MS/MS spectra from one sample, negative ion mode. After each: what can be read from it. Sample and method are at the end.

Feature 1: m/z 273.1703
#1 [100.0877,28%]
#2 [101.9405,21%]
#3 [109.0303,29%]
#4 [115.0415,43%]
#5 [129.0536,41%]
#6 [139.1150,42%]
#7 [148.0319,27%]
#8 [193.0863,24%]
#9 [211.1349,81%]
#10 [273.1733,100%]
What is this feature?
Tentative composition C14H25O5-. A better scan would help confirm this. Elutes at 5.2 min. Energy setting: 15.

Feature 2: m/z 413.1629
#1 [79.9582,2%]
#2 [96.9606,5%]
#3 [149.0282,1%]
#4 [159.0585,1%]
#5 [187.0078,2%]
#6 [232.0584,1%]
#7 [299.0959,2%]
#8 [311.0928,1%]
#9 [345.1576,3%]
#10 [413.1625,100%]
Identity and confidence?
Tentative composition C20H29O7S-. A better scan would help confirm this. Elutes at 5.3 min. Energy setting: 15.

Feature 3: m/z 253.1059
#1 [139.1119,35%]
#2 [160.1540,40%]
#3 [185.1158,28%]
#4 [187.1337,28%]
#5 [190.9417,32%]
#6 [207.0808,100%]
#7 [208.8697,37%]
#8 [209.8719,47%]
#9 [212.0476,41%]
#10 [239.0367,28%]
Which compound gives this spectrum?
Tentative composition C11H18NaO5-. Another ion of the same compound would help confirm this. Some main peaks are unassigned, so the spectrum may be mixed. Elutes at 5.6 min. Energy setting: 15.

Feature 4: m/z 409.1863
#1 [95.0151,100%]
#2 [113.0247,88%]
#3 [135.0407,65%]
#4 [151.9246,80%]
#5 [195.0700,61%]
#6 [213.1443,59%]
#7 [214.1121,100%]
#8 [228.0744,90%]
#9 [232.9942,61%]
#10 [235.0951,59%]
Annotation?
Tentative composition C21H29O8-. A better scan would help confirm this. Some main peaks are unassigned, so the spectrum may be mixed. Elutes at 5.6 min. Energy setting: 15.

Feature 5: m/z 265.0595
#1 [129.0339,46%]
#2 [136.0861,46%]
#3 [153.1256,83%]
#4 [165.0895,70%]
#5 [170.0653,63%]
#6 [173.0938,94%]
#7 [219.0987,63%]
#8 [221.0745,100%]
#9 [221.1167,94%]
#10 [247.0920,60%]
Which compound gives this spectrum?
The ion is C13H10N2NaO3-. Another ion of the same compound would help confirm this. Some main peaks are unassigned, so the spectrum may be mixed. Elutes at 5.7 min. Energy setting: 15.

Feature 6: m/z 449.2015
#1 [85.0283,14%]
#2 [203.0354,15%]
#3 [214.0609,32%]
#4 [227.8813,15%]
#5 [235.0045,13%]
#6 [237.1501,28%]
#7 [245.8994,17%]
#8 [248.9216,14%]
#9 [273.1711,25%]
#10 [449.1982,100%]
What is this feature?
Mass differences fit C6H8O6 to 273.1711. Formula: undetermined. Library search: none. Elutes at 5.7 min. Energy setting: 15.

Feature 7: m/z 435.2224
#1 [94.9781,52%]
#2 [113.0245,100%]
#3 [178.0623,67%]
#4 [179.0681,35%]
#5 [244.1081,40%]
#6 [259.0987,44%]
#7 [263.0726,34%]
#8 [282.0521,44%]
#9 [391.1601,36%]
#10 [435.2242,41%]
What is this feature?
Formula: undetermined. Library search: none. Elutes at 5.8 min. Energy setting: 15.

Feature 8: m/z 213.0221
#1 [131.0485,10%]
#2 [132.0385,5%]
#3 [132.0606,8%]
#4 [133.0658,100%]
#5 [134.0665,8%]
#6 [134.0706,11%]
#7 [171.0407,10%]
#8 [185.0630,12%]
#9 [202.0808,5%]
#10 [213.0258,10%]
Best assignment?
Mass differences fit SO3 to 133.0658. Ion C9H9O4S-, likely [M-H]- of C9H10O4S; structure open. Class: Organic sulfuric acids and derivatives. A better scan would help confirm this. Elutes at 5.8 min. Energy setting: 15.
Possible structures for C9H10O4S [M-H]- (probability): (3-prop-2-enylphenyl) hydrogen sulfate, C=CCc1cccc(OS(=O)(=O)O)c1, p=9% | (4-prop-1-enylphenyl) hydrogen sulfate, CC=Cc1ccc(OS(=O)(=O)O)cc1 (in silico), p=3% | none of these, p=88%

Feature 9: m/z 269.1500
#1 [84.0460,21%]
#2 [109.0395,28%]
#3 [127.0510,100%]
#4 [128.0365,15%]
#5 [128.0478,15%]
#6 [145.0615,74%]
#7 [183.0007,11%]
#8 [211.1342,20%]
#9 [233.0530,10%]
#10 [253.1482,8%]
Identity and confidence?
The ion is C13H21N2O4-. Class: Carboxylic acids and derivatives. A better scan would help confirm this. Elutes at 5.8 min. Energy setting: 15.

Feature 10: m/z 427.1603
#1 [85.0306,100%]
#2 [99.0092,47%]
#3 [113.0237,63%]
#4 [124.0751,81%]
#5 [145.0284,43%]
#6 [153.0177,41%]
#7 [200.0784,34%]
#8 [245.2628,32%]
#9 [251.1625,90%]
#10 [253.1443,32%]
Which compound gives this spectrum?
Tentative composition C20H27O10-. A better scan would help confirm this. Some main peaks are unassigned, so the spectrum may be mixed. Elutes at 5.9 min. Energy setting: 15.

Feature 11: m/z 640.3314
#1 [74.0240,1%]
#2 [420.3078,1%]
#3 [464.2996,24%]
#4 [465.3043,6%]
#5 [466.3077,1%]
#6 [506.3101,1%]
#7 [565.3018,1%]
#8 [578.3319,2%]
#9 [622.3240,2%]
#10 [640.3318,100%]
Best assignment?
Mass differences fit C6H8O6 to 464.2996. Tentative composition C32H50NO12-. Elutes at 5.9 min. Energy setting: 15.

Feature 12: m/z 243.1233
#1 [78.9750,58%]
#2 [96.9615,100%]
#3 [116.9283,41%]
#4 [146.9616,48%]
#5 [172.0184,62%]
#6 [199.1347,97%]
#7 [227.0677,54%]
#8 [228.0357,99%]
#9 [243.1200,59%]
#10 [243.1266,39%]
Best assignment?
Mass differences fit CO2 to 199.1347. The ion is C12H19O5-. A better scan would help confirm this. Some main peaks are unassigned, so the spectrum may be mixed. Elutes at 5.9 min. Energy setting: 15.

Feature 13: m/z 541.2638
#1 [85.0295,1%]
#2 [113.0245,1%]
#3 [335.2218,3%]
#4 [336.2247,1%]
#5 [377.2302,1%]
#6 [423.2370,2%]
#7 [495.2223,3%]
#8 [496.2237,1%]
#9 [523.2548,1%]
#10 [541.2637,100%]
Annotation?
Mass differences fit H2O to 523.2548, C2H6O to 495.2223. Tentative composition C27H41O11-. Elutes at 6.0 min. Energy setting: 15.

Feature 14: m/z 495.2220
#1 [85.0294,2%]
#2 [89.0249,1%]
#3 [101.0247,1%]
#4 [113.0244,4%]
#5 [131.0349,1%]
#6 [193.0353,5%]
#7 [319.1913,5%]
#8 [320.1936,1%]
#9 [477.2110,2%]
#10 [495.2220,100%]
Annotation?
Mass differences fit H2O to 477.2110, C6H8O6 to 319.1913. Tentative composition C25H35O10-. Elutes at 6.0 min. Energy setting: 15.

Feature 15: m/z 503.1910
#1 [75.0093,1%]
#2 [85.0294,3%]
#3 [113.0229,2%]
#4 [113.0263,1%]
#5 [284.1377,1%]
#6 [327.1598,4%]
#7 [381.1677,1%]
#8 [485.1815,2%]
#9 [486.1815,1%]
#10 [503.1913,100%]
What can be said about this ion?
Mass differences fit H2O to 485.1815, C6H8O6 to 327.1598. Tentative composition C26H31O10-. Elutes at 6.1 min. Energy setting: 15.

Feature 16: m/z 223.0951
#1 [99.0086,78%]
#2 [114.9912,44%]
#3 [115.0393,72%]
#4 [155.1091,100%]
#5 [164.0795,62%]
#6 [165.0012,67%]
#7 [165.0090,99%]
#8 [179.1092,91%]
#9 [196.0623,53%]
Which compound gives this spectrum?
The ion is C10H16NaO4-. Another ion of the same compound would help confirm this. Elutes at 6.2 min. Energy setting: 15.

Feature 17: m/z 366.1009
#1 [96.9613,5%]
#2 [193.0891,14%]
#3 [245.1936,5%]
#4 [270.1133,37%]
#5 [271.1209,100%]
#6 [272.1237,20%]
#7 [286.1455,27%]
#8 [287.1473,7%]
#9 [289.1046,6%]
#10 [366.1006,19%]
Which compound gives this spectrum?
Mass differences fit SO3 to 286.1455. Ion C17H20NO6S-, likely [M-H]- of C17H21NO6S; structure open. Elutes at 6.5 min. Energy setting: 15.

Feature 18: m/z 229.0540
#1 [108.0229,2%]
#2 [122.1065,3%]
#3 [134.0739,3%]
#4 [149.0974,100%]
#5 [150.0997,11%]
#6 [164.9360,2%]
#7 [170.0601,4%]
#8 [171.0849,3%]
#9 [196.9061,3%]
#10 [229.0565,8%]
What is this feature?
Mass differences fit SO3 to 149.0974. Ion C10H13O4S-, likely [M-H]- of C10H14O4S; structure open. Class: Organic sulfuric acids and derivatives. A better scan would help confirm this. Elutes at 6.7 min. Energy setting: 15.
Possible structures for C10H14O4S [M-H]- (probability): thymol sulfate, Cc1ccc(C(C)C)c(OS(=O)(=O)O)c1, p=9% | (2-methyl-5-propan-2-ylphenyl) hydrogen sulfate, Cc1ccc(C(C)C)cc1OS(=O)(=O)O, p=8% | none of these, p=83%

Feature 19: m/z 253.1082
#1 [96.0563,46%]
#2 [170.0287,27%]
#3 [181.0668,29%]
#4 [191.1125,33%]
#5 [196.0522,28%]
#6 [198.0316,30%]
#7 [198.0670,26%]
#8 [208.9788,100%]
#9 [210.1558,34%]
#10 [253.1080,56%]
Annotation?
Tentative composition C13H17O5-. A better scan would help confirm this. Some main peaks are unassigned, so the spectrum may be mixed. Elutes at 6.7 min. Energy setting: 15.

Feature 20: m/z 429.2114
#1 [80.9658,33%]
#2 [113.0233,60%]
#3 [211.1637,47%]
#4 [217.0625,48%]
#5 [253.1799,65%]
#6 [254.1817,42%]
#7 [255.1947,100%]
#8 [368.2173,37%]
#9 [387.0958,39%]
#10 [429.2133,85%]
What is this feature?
Mass differences fit C6H8O6 to 253.1799. Formula: undetermined. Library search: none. Elutes at 6.9 min. Energy setting: 15.

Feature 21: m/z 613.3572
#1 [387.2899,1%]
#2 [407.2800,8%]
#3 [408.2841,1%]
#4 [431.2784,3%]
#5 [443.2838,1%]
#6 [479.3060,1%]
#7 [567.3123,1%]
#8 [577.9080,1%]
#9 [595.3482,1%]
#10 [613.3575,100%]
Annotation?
Mass differences fit H2O to 595.3482. Formula: undetermined. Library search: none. Elutes at 6.9 min. Energy setting: 15.

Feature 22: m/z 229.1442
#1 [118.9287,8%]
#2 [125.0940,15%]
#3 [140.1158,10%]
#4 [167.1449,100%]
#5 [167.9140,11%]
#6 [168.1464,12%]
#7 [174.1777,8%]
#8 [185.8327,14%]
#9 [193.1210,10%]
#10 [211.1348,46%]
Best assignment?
Mass differences fit H2O to 211.1348. Ion C12H21O4-, likely [M-H]- of C12H22O4; structure open. Class: Fatty Acyls. A better scan would help confirm this. Elutes at 7.0 min. Energy setting: 15.
Possible structures for C12H22O4 [M-H]- (probability): Dodecanedioic acid, O=C(O)CCCCCCCCCCC(=O)O, p=39% | none of these, p=61%

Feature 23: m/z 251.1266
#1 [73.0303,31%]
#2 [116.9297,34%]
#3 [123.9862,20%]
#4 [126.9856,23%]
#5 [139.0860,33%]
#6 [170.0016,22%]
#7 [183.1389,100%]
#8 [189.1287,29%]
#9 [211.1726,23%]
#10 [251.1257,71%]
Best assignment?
The ion is C12H20NaO4-. Another ion of the same compound would help confirm this. Elutes at 7.0 min. Energy setting: 15.

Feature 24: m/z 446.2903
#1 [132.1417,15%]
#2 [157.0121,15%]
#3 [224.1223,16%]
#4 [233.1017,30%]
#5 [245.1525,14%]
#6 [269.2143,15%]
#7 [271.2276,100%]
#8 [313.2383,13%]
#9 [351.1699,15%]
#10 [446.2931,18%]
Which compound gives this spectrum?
Ion C26H40NO5-, likely [M-H]- of C26H41NO5; structure open. Class: Steroids and steroid derivatives. A better scan would help confirm this. Elutes at 7.4 min. Energy setting: 15.

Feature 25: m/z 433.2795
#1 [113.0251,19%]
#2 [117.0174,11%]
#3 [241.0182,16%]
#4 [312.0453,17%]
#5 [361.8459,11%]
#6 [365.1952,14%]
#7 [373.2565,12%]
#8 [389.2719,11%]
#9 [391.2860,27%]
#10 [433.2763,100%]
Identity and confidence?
Mass differences fit C2H4O2 to 373.2565. Formula: undetermined. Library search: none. Elutes at 7.4 min. Energy setting: 15.

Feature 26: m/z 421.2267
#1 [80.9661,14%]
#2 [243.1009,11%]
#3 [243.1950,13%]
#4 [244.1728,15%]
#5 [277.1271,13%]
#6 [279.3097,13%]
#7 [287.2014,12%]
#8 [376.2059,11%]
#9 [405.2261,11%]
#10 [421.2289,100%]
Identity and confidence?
Tentative composition C20H37O7S-. A better scan would help confirm this. Elutes at 7.5 min. Energy setting: 15.

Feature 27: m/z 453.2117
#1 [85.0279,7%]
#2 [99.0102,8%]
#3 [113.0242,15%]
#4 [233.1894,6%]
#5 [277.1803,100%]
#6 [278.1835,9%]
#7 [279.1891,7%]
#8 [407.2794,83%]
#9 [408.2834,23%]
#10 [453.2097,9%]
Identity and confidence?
Mass differences fit C6H8O6 to 277.1803. Formula: undetermined. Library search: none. Elutes at 7.5 min. Energy setting: 15.

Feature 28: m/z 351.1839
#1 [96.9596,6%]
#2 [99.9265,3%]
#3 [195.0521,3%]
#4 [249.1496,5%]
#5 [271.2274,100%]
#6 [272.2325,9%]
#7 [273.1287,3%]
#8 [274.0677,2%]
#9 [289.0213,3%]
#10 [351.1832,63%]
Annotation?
Mass differences fit SO3 to 271.2274. Tentative composition C16H31O6S-. Elutes at 7.5 min. Energy setting: 15.
Possible structures for C16H32O6S [M-H]- (probability): 4-(1-hydroxypentadecyl)-2,2-dioxo-1,3,2-dioxathietan-4-ol, CCCCCCCCCCCCCCC(O)C1(O)OS(=O)(=O)O1, p=10% | 2-sulfooxyhexadecanoic acid, CCCCCCCCCCCCCCC(OS(=O)(=O)O)C(=O)O, p=9% | none of these, p=81%

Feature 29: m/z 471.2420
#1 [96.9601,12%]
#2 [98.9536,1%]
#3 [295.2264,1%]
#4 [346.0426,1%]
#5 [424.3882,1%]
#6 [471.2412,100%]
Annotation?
Tentatively Ursodeoxycholic acid 3-sulfate, CC(CCC(=O)O)C1CCC2C3C(O)CC4CC(OS(=O)(=O)O)CCC4(C)C3CCC12C or a related isomer (C24H40O7S, [M-H]-). Class: Steroids and steroid derivatives. A better scan would help confirm this. Elutes at 7.6 min. Energy setting: 15.
Possible structures for C24H40O7S [M-H]- (probability): Ursodeoxycholic acid 3-sulfate, CC(CCC(=O)O)C1CCC2C3C(O)CC4CC(OS(=O)(=O)O)CCC4(C)C3CCC12C, p=9% | 3-Ketopetromyzonol sulfate, CC(CCCOS(=O)(=O)O)C1CCC2C3C(O)CC4CC(=O)CCC4(C)C3CC(O)C12C, p=8% | CC(CCCOS(=O)(=O)O)C1CCCC2C1C(O)CC1C2C(O)CC2CC(=O)CCC21C, p=5% | deoxycholic acid 12-sulfate, CC(CCC(=O)O)C1CCC2C3CCC4CC(O)CCC4(C)C3CC(OS(=O)(=O)O)C12C, p=4% | none of these, p=74%

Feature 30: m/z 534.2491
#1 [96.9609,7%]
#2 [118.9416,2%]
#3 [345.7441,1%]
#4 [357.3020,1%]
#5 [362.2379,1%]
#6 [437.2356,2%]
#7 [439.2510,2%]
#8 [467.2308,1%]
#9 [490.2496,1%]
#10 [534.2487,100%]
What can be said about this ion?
[M+Na-2H]- of C26H43NO7S; best candidate, uncertain: Sulfoglycolithocholic acid, CC(CCC(=O)NCC(=O)O)C1CCC2C3CCC4CC(OS(=O)(=O)O)CCC4(C)C3CCC12C. Another ion of the same compound would help confirm this. Elutes at 7.6 min. Energy setting: 15.

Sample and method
Acquired on: Waters SYNAPT G2-S
